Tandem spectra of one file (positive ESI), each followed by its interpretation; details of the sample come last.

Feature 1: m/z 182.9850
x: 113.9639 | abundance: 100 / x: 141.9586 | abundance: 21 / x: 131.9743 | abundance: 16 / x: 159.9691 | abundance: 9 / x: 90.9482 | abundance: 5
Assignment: Likely inorganic or metal-containing ion. Estimated probability 0.80. Eluted at 2.4 min.

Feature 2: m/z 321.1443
x: 285.1233 | abundance: 100 | id: C16H17N2O3+ / x: 267.1125 | abundance: 93 | id: C16H15N2O2+ / x: 303.1335 | abundance: 42 | id: C16H19N2O4+ / x: 239.1181 | abundance: 33 | id: C15H15N2O+ / x: 257.1285 | abundance: 15 | id: C15H17N2O2+ / x: 221.1068 | abundance: 12 | id: C15H13N2+ / x: 258.1122 | abundance: 11 | id: C15H16NO3+ / x: 206.0836 | abundance: 11 | id: C14H10N2+• / x: 138.0551 | abundance: 10 | id: C7H8NO2+ / x: 276.1230 | abundance: 10 | id: C15H18NO4+
Assignment: [M+H]+ of C16H20N2O5; a weak lead is Cc1ncc(CO)c(Cc2nc(C)c(O)c(CO)c2CO)c1O or something close to it. Estimated probability 0.51. Eluted at 2.4 min.
Ranked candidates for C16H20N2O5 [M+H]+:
- Cc1ncc(CO)c(Cc2nc(C)c(O)c(CO)c2CO)c1O, p=0.32
- Cc1ncc(CO)c(CO)c1Oc1c(C)ncc(CO)c1CO, p=0.05
- Cc1ncc(Cc2nc(C)c(O)c(CO)c2CO)c(CO)c1O, p=0.04
- not listed, p=0.59

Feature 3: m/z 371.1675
x: 371.1681 | abundance: 100 | id: precursor / x: 177.0545 | abundance: 15 | id: C10H9O3+ / x: 191.0703 | abundance: 12 | id: C11H11O3+ / x: 149.0592 | abundance: 8 | id: C9H9O2+ / x: 203.0518 | abundance: 7 | id: C6H12NaO6+ / x: 195.0649 | abundance: 4 | id: C10H11O4+ / x: 209.0810 | abundance: 3 / x: 174.0551 | abundance: 3 / x: 309.1605 | abundance: 2 / x: 321.9167 | abundance: 2
Assignment: Best ion formula, uncertain: C16H28NaO8+. Another ion of the same compound would help confirm this. Estimated probability 0.81. Eluted at 2.4 min.

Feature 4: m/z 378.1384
x: 199.0599 | abundance: 100 | id: C9H11O5+ / x: 155.0701 | abundance: 87 | id: C8H11O3+ / x: 140.0468 | abundance: 75 | id: C7H8O3+• / x: 103.0546 | abundance: 24 | id: C8H7+ / x: 163.0751 | abundance: 17 | id: C10H11O2+ / x: 123.0443 | abundance: 17 | id: C7H7O2+ / x: 181.0495 | abundance: 12 | id: C9H9O4+ / x: 85.0289 | abundance: 10 | id: C4H5O2+ / x: 95.0496 | abundance: 10 | id: C6H7O+ / x: 117.0702 | abundance: 9 | id: C9H9+
Assignment: Ion C15H24NO10+, likely [M+NH4]+ of C15H20O10; structure open. Estimated probability 0.72. Eluted at 2.4 min.

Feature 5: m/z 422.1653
x: 189.0545 | abundance: 100 | id: C11H9O3+ / x: 175.0389 | abundance: 59 | id: C10H7O3+ / x: 147.0439 | abundance: 51 | id: C9H7O2+ / x: 207.0651 | abundance: 46 | id: C11H11O4+ / x: 225.0755 | abundance: 24 | id: C11H13O5+ / x: 165.0545 | abundance: 16 | id: C9H9O3+ / x: 119.0493 | abundance: 15 | id: C8H7O+ / x: 193.0494 | abundance: 13 | id: C10H9O4+ / x: 91.0547 | abundance: 7 | id: C7H7+ / x: 151.0753 | abundance: 7 | id: C9H11O2+
Assignment: [M+NH4]+ of C17H24O11; a weak lead is gardenoside, COC(=O)C1=COC(OC2OC(CO)C(O)C(O)C2O)C2C1C=CC2(O)CO or something close to it. Class: Prenol lipids. Estimated probability 0.58. Eluted at 2.5 min.
Ranked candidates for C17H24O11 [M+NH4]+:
- Feretoside, COC(=O)C1=COC(OC2OC(CO)C(O)C(O)C2O)C2C(CO)=CC(O)C12, p=0.30
- gardenoside, COC(=O)C1=COC(OC2OC(CO)C(O)C(O)C2O)C2C1C=CC2(O)CO, p=0.30
- Theviridoside, COC(=O)C1=COC(OC2OC(CO)C(O)C(O)C2O)C2C(CO)=CCC12O, p=0.12
- not listed, p=0.28

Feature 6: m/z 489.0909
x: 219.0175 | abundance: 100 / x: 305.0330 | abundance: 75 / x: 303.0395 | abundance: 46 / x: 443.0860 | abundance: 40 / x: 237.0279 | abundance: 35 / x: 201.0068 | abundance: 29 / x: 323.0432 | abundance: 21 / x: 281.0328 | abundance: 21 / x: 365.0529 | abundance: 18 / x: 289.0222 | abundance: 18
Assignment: Likely metal adduct ion. Estimated probability 0.58. Eluted at 2.5 min.

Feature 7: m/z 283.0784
x: 283.0785 | abundance: 100 | id: precursor / x: 181.0471 | abundance: 10 | id: C7H10NaO4+ / x: 121.0287 | abundance: 10 | id: C7H5O2+ / x: 265.0685 | abundance: 3 | id: C11H14NaO6+ / x: 247.0574 | abundance: 3 / x: 215.0319 | abundance: 3 / x: 89.0600 | abundance: 2 | id: C4H9O2+ / x: 139.0388 | abundance: 1 | id: C7H7O3+ / x: 158.9962 | abundance: 1 / x: 186.0736 | abundance: 1
Assignment: Ion C11H16NaO7+, likely [M+Na]+ of C11H16O7; structure open. Estimated probability 0.82. Eluted at 2.5 min.

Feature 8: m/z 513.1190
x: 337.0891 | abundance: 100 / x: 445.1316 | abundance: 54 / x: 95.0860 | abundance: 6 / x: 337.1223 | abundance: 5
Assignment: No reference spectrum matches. Tentative formulas, best first: C17H25N2O16+ (77% of fragment height); C26H25O9S+ (85% of fragment height). The first would be C17H24N2O16 as [M+H]+. If C17H25N2O16+: assigned ions: 337.0891 C11H17N2O10+, 95.0860 C7H11+. Eluted at 2.5 min.

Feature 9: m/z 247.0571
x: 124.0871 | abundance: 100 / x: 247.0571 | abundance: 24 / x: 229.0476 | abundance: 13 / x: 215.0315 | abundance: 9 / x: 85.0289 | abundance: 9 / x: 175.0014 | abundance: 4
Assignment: Best ion formula, uncertain: C11H12NaO5+. A better scan would help confirm this. Eluted at 2.6 min.

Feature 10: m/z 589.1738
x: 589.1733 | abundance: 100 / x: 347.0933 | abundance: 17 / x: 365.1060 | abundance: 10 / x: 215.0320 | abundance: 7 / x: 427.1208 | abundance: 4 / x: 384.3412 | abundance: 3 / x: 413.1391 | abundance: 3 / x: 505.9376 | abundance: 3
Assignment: The ion is C23H34NaO16+. A better scan would help confirm this. Eluted at 2.6 min.

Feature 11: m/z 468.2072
x: 193.0494 | abundance: 100 | id: C10H9O4+ / x: 225.0756 | abundance: 64 | id: C11H13O5+ / x: 121.1013 | abundance: 59 | id: C9H13+ / x: 175.0388 | abundance: 53 | id: C10H7O3+ / x: 167.1066 | abundance: 42 | id: C10H15O2+ / x: 165.0544 | abundance: 41 | id: C9H9O3+ / x: 93.0703 | abundance: 37 | id: C7H9+ / x: 243.0861 | abundance: 29 | id: C11H15O6+ / x: 207.0652 | abundance: 24 | id: C11H11O4+ / x: 139.1119 | abundance: 16 | id: C9H15O+
Assignment: Ion C19H34NO12+, likely [M+NH4]+ of C19H30O12; structure open. Estimated probability 0.78. Eluted at 2.6 min.

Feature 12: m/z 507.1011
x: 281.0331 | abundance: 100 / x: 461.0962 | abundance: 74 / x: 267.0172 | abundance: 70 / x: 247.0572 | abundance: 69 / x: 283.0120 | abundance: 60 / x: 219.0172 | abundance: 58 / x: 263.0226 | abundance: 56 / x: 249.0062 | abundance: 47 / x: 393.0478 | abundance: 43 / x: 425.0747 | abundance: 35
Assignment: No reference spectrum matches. Formula: undetermined. Precursor loses CH2O2 to 461.0962. Eluted at 2.6 min.

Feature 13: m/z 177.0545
x: 149.0597 | abundance: 100 | id: C9H9O2+ / x: 128.9508 | abundance: 62 / x: 177.0545 | abundance: 53 | id: precursor / x: 93.0703 | abundance: 44 | id: C7H9+ / x: 121.0649 | abundance: 29 | id: C8H9O+ / x: 135.9453 | abundance: 27 / x: 146.9612 | abundance: 17 / x: 91.0547 | abundance: 16 | id: C7H7+ / x: 88.9689 | abundance: 12 / x: 107.9508 | abundance: 10
Assignment: Best ion formula, uncertain: C10H9O3+. Estimated probability 0.72. Eluted at 2.6 min.

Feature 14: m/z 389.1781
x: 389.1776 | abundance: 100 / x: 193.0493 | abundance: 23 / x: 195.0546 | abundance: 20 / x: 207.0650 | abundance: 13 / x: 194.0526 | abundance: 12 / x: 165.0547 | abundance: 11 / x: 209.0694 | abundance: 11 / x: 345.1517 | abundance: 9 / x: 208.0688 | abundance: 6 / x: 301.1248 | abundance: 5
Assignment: The ion is C16H30NaO9+. A better scan would help confirm this. Eluted at 2.6 min.

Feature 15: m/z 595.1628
x: 427.1208 | abundance: 100 | id: C17H24NaO11+ / x: 215.0313 | abundance: 13 | id: C10H8NaO4+ / x: 191.0314 | abundance: 12 | id: C8H8NaO4+
Assignment: Ion C25H32NaO15+, likely [M+Na]+ of C25H32O15; structure open. Estimated probability 0.79. Eluted at 2.7 min.

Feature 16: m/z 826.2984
x: 165.0545 | abundance: 100 | id: C9H9O3+ / x: 193.0495 | abundance: 73 | id: C10H9O4+ / x: 207.0651 | abundance: 71 | id: C11H11O4+ / x: 225.0755 | abundance: 71 | id: C11H13O5+ / x: 179.0702 | abundance: 14 | id: C10H11O3+ / x: 137.0598 | abundance: 13 | id: C8H9O2+ / x: 175.0390 | abundance: 12 | id: C10H7O3+ / x: 183.0654 | abundance: 10 | id: C9H11O4+ / x: 147.0438 | abundance: 7 | id: C9H7O2+ / x: 109.0652 | abundance: 7 | id: C7H9O+
Assignment: Ion C34H52NO22+, likely [M+NH4]+ of C34H48O22; structure open. Estimated probability 0.90. Eluted at 2.7 min.

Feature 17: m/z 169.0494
x: 141.0545 | abundance: 100 | id: C7H9O3+ / x: 169.0493 | abundance: 73 | id: precursor / x: 126.0312 | abundance: 13 | id: C6H6O3+• / x: 111.0079 | abundance: 6 | id: C5H3O3+
Assignment: [M+H]+ of C8H8O4; a weak lead is 2,6-Dimethoxyquinone, COC1=CC(=O)C=C(OC)C1=O or something close to it. Estimated probability 0.62. Eluted at 2.7 min.
Ranked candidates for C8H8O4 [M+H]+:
- 2,6-Dimethoxyquinone, COC1=CC(=O)C=C(OC)C1=O, p=0.48
- 3-methoxy-6-methylcyclohex-5-ene-1,2,4-trione, COC1C(=O)C=C(C)C(=O)C1=O, p=0.06
- not listed, p=0.46

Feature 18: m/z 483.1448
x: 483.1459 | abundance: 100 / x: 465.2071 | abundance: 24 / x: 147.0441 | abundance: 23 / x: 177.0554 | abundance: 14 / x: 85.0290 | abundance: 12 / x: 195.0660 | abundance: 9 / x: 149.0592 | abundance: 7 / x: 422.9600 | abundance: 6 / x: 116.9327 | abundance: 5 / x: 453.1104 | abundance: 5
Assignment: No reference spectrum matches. Formula: undetermined. Low-mass fragments fit 85.0290 C4H5O2+. Eluted at 2.8 min.

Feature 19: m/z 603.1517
x: 427.1207 | abundance: 100 | id: C17H24NaO11+ / x: 215.0313 | abundance: 19 | id: C10H8NaO4+ / x: 603.1519 | abundance: 15 | id: precursor / x: 210.0841 | abundance: 6 / x: 209.0806 | abundance: 5 | id: C11H13O4+ / x: 233.0419 | abundance: 4 | id: C10H10NaO5+ / x: 247.0574 | abundance: 4 | id: C11H12NaO5+
Assignment: Ion C23H32NaO17+, likely [M+Na]+ of C23H32O17; structure open. A better scan would help confirm this. Estimated probability 0.74. Eluted at 2.8 min.

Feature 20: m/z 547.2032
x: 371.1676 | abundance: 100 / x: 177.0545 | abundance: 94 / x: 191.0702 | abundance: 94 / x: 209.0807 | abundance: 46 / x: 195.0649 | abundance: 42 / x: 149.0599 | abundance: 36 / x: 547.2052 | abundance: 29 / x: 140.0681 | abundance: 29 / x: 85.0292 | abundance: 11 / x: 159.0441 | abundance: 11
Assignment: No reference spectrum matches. Tentative formulas, best first: C25H31N4O10+ (82% of fragment height). Eluted at 2.8 min.

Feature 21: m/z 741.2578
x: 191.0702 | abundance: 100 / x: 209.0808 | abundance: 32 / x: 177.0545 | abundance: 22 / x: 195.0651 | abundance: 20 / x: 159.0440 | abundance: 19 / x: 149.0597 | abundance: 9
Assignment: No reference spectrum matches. Tentative formulas, best first: C34H45O18+ (97% of fragment height). The first would be C34H44O18 as [M+H]+. If C34H45O18+: peaks explained: 209.0808 C11H13O4+, 195.0651 C10H11O4+, 191.0702 C11H11O3+, 177.0545 C10H9O3+, 159.0440 C10H7O2+, 149.0597 C9H9O2+. Eluted at 2.8 min.

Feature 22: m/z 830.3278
x: 209.0806 | abundance: 100 | id: C11H13O4+ / x: 177.0545 | abundance: 16 | id: C10H9O3+ / x: 195.0651 | abundance: 10 | id: C10H11O4+ / x: 149.0596 | abundance: 4 | id: C9H9O2+
Assignment: Ion C34H56NO22+, likely [2M+NH4]+ of C17H26O11; structure open. Another ion of the same compound would help confirm this. Estimated probability 0.88. Eluted at 2.8 min.

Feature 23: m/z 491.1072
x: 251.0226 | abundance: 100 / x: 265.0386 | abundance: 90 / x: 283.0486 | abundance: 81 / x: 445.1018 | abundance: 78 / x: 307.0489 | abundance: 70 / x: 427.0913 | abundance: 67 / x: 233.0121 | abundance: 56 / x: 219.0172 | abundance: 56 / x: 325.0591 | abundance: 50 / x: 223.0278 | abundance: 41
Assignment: Likely metal adduct ion. Estimated probability 0.52. Eluted at 2.9 min.

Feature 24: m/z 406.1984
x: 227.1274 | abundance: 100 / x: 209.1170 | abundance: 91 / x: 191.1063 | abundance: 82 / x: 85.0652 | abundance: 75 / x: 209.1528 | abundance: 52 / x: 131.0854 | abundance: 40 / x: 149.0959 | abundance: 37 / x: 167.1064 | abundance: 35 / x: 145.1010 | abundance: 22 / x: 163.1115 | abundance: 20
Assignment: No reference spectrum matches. Formula: undetermined. Low-mass fragments fit 149.0959 C10H13O+, 145.1010 C11H13+, 131.0854 C10H11+, 85.0652 C5H9O+. Eluted at 3.0 min.

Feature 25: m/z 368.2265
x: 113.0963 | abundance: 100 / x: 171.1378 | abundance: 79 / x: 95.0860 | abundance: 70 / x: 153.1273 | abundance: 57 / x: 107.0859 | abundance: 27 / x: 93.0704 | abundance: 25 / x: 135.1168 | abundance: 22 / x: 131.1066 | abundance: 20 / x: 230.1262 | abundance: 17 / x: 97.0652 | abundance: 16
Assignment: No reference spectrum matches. Tentative formulas, best first: C16H34NO8+ (88% of fragment height). Low-mass fragments fit 171.1378 C10H19O2+, 153.1273 C10H17O+, 135.1168 C10H15+, 131.1066 C7H15O2+, 113.0963 C7H13O+, 107.0859 C8H11+, 97.0652 C6H9O+, 95.0860 C7H11+, 93.0704 C7H9+. Eluted at 3.0 min.

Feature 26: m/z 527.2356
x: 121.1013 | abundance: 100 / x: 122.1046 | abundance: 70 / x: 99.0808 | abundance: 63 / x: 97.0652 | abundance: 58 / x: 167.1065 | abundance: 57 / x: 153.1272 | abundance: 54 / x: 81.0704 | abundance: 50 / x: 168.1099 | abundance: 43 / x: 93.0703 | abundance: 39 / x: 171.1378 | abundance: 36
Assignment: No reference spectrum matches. Formula: undetermined. Low-mass fragments fit 171.1378 C10H19O2+, 153.1272 C10H17O+, 121.1013 C9H13+, 99.0808 C6H11O+, 97.0652 C6H9O+, 93.0703 C7H9+, 81.0704 C6H9+. Eluted at 3.0 min.

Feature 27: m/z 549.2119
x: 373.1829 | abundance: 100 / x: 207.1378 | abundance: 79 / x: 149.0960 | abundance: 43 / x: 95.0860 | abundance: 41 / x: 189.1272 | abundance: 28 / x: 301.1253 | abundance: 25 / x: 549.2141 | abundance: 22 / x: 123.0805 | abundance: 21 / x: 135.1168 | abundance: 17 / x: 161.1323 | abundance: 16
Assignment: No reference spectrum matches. Formula: undetermined. Low-mass fragments fit 161.1323 C12H17+, 149.0960 C10H13O+, 135.1168 C10H15+, 123.0805 C8H11O+, 95.0860 C7H11+. Eluted at 3.0 min.

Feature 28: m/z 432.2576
x: 207.1379 | abundance: 100 | id: C13H19O2+ / x: 89.0602 | abundance: 67 | id: C4H9O2+ / x: 133.0860 | abundance: 47 | id: C6H13O3+ / x: 149.0961 | abundance: 34 | id: C10H13O+ / x: 95.0860 | abundance: 32 | id: C7H11+ / x: 189.1272 | abundance: 29 | id: C13H17O+ / x: 161.1323 | abundance: 15 | id: C12H17+ / x: 123.0805 | abundance: 14 | id: C8H11O+ / x: 119.0858 | abundance: 14 | id: C9H11+ / x: 135.1170 | abundance: 13 | id: C10H15+
Assignment: Ion C21H38NO8+, likely [M+NH4]+ of C21H34O8; structure open. Estimated probability 0.77. Eluted at 3.0 min.

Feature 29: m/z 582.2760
x: 191.1430 | abundance: 100 | id: C13H19O+ / x: 133.1013 | abundance: 97 | id: C10H13+ / x: 173.1325 | abundance: 65 | id: C13H17+ / x: 107.0859 | abundance: 28 | id: C8H11+ / x: 85.0290 | abundance: 26 | id: C4H5O2+ / x: 141.0182 | abundance: 25 | id: C6H5O4+ / x: 145.0496 | abundance: 19 | id: C6H9O4+ / x: 127.0391 | abundance: 12 | id: C6H7O3+ / x: 131.0856 | abundance: 12 | id: C10H11+ / x: 97.0289 | abundance: 9 | id: C5H5O2+
Assignment: Ion C25H44NO14+, likely [M+NH4]+ of C25H40O14; structure open. Estimated probability 0.80. Eluted at 3.1 min.

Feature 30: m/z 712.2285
x: 127.0391 | abundance: 100 | id: C6H7O3+ / x: 105.0186 | abundance: 67 | id: C3H5O4+ / x: 85.0289 | abundance: 64 | id: C4H5O2+ / x: 109.0287 | abundance: 42 | id: C6H5O2+ / x: 231.0498 | abundance: 38 | id: C9H11O7+ / x: 97.0288 | abundance: 34 | id: C5H5O2+ / x: 145.0495 | abundance: 29 | id: C6H9O4+ / x: 159.0287 | abundance: 25 | id: C6H7O5+ / x: 87.0082 | abundance: 24 | id: C3H3O3+ / x: 213.0393 | abundance: 15 | id: C9H9O6+
Assignment: Ion C28H42NO20+, likely [M+NH4]+ of C28H38O20; structure open. Estimated probability 0.88. Eluted at 3.1 min.

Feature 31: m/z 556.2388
x: 137.0597 | abundance: 100 | id: C8H9O2+ / x: 163.0752 | abundance: 61 | id: C10H11O2+ / x: 175.0754 | abundance: 35 | id: C11H11O2+ / x: 131.0492 | abundance: 32 | id: C9H7O+ / x: 161.0596 | abundance: 26 | id: C10H9O2+ / x: 187.0753 | abundance: 23 | id: C12H11O2+ / x: 119.0493 | abundance: 22 | id: C8H7O+ / x: 311.1275 | abundance: 22 / x: 309.1118 | abundance: 20 / x: 151.0753 | abundance: 19 | id: C9H11O2+
Assignment: [M+NH4]+ of C26H34O12; a weak lead is COc1cc(C(OC2OC(CO)C(O)C(O)C2O)C(CO)Oc2ccc(C=CCO)cc2OC)ccc1O or something close to it. Estimated probability 0.53. Eluted at 3.1 min.
Ranked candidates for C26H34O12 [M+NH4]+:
- Citrusin A, COc1cc(C=CCO)ccc1OC(CO)C(O)c1ccc(OC2OC(CO)C(O)C(O)C2O)c(OC)c1, p=0.30
- COc1ccc(C(OC2OC(CO)C(O)C(O)C2O)C(CO)Oc2ccc(C=CCO)cc2OC)cc1O, p=0.13
- COc1cc(C(OC2OC(CO)C(O)C(O)C2O)C(CO)Oc2ccc(C=CCO)cc2OC)ccc1O, p=0.11
- COc1cc(C(O)C(CO)Oc2ccc(C=CCOC3OC(CO)C(O)C(O)C3O)cc2OC)ccc1O, p=0.07
- COc1cc(C(O)C(COC2OC(CO)C(O)C(O)C2O)Oc2ccc(C=CCO)cc2OC)ccc1O, p=0.07
- not listed, p=0.32

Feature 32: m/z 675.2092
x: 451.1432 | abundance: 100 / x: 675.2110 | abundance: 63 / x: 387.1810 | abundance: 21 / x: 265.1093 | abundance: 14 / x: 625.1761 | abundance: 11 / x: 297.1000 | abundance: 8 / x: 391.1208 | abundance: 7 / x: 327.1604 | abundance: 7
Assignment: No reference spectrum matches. Formula: undetermined. Eluted at 3.2 min.

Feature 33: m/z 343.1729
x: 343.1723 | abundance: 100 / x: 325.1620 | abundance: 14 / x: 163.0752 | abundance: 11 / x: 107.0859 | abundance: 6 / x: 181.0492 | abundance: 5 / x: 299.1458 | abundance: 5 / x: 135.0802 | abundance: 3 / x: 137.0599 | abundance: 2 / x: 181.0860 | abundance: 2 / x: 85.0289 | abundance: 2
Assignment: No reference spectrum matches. Tentative formulas, best first: C15H28NaO7+ (88% of fragment height); C21H27O2S+ (72% of fragment height). Precursor loses H2O to 325.1620. Low-mass fragments fit 137.0599 C8H9O2+, 135.0802 C9H11O+, 107.0859 C8H11+, 85.0289 C4H5O2+. Eluted at 3.2 min.

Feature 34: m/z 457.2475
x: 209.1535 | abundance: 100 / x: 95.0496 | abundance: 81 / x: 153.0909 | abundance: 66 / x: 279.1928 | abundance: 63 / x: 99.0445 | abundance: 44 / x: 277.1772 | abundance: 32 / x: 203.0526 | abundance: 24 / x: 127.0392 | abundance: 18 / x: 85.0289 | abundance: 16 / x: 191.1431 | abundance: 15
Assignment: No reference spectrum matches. Formula: undetermined. Low-mass fragments fit 127.0392 C6H7O3+, 99.0445 C5H7O2+, 95.0496 C6H7O+, 85.0289 C4H5O2+. Eluted at 3.2 min.

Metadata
Sample origin: Stachytarpheta cayennensis
MS platform: Q Exactive
Sample metadata: method: C18 reverse phase, positive mode, Q Exactive; material: plant; extract: methanol-water (4:1); latitude and longitude as deposited: 21.62 N, 158.02 W
Project: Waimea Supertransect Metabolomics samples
